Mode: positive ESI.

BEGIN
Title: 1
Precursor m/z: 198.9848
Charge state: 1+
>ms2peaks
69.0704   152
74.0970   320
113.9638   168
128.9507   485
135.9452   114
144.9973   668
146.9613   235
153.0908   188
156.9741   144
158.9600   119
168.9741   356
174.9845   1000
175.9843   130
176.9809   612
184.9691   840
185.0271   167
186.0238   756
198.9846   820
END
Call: Mass differences fit CH2O to 168.9741, C2H2O to 156.9741. Eluted at 0.4 min.

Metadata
MS platform: Q Exactive
Study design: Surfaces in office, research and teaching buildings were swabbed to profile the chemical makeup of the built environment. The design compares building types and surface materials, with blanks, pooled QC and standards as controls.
Run type: standard
Method: C18 positive ESI Q Exactive Plus
Dataset: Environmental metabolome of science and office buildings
